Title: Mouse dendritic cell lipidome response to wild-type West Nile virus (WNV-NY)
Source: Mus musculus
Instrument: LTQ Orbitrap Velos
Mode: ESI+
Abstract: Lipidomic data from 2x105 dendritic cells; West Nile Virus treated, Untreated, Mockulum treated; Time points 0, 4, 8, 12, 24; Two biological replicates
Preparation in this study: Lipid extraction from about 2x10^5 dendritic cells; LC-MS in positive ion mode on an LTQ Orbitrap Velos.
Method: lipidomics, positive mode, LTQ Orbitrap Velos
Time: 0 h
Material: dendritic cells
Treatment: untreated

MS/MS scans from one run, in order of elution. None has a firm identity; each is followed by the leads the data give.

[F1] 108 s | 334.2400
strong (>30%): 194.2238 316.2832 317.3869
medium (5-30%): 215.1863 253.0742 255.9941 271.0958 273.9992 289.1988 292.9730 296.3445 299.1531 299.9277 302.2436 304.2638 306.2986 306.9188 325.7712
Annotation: Ion formula probably C20H32NO3+. Much of the strong signal is not assigned to this ion.

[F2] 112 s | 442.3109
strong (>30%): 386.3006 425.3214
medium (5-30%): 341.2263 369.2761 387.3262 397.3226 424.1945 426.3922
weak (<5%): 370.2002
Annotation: Ion formula C26H40N3O3+; adduct and structure open. This scan alone may not settle the call. Much of the strong signal is not assigned to this ion.

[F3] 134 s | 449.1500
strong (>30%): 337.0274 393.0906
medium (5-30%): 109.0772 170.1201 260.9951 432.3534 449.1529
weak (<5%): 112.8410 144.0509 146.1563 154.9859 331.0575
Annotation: Ion formula probably C19H31O8P2+. This scan alone may not settle the call. Confidence 0.70.
Ranked candidates for C19H30O8P2 [M+H]+: CC(C)(C)c1ccc(OP2(=O)OCC3(COP(=O)(O)OC3)CO2)c(C(C)(C)C)c1 (32%); none of these (68%)
Annotated peaks: 260.9951 C5H11O8P2+ (loss of C14H20); 337.0274 C11H15O8P2+ (loss of C8H16); 393.0906 C15H23O8P2+ (loss of C4H8); 449.1529 precursor

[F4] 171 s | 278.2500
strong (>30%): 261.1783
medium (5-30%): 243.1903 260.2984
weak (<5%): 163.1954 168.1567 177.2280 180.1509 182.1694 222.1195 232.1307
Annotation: Ion formula C18H32NO+; adduct and structure open. This scan alone may not settle the call. Much of the strong signal is not assigned to this ion.

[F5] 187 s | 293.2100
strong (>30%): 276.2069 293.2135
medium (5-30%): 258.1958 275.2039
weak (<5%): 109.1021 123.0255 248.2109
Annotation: Formula candidates: C13H29N2O5+ (83% of fragment height).

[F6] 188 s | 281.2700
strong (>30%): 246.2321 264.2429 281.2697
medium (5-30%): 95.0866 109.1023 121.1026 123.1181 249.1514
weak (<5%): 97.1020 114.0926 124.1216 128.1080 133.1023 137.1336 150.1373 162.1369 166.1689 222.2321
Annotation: Ion formula C18H34NO+; adduct and structure open. The selected precursor is its M+1 isotope peak.

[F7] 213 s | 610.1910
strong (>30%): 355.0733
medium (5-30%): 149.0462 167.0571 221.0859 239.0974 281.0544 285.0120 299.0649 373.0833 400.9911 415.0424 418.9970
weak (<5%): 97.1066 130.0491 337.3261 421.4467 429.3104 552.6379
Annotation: Reads as siloxane background ion. Confidence 0.95.

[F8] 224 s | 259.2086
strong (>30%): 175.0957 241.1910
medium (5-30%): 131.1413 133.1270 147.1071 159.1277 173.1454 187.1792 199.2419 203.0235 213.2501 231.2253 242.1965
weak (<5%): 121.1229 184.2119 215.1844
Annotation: Ion formula C18H27O+; adduct and structure open. This scan alone may not settle the call. Much of the strong signal is not assigned to this ion.

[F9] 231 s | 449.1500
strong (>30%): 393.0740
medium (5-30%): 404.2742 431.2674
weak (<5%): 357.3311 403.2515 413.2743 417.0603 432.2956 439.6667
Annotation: Ion formula probably C19H31O8P2+. This scan alone may not settle the call. Much of the strong signal is not assigned to this ion.

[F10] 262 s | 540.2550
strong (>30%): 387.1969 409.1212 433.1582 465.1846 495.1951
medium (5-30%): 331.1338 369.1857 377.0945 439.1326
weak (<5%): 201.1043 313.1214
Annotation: Neutral losses: C2H7N to 495.1951. Formula candidates: C30H39NO6P+ (92% of fragment height).

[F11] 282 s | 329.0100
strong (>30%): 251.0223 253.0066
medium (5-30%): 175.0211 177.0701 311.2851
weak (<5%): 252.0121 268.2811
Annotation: Formula candidates: C11H9N2O8S+ (59% of fragment height).

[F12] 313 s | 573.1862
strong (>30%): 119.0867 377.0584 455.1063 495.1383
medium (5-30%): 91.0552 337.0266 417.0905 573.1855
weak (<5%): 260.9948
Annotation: Neutral losses: C6H6 to 495.1383. Formula candidates: C25H33O15+ (95% of fragment height). The first would be C25H32O15 as [M+H]+. Assuming C25H33O15+: assigned ions: 495.1383 C19H27O15+, 455.1063 C16H23O15+, 417.0905 C13H21O15+, 377.0584 C10H17O15+, 337.0266 C7H13O15+, 119.0867 C9H11+, 91.0552 C7H7+.

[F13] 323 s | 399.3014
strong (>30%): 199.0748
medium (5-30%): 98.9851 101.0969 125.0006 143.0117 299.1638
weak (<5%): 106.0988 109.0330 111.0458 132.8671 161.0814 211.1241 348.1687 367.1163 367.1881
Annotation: Formula candidates: C18H44N2O5P+ (64% of fragment height).

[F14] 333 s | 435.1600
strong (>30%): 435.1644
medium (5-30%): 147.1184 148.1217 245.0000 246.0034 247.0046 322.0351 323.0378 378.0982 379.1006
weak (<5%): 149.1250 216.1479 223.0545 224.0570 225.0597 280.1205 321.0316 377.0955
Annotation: Neutral losses: C4H8 to 379.1006. Small ions: 147.1184 C11H15+.

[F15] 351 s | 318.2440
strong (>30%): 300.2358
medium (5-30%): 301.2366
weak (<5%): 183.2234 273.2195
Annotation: Ion formula probably C18H33NNaO2+. This ion alone may not settle the call.
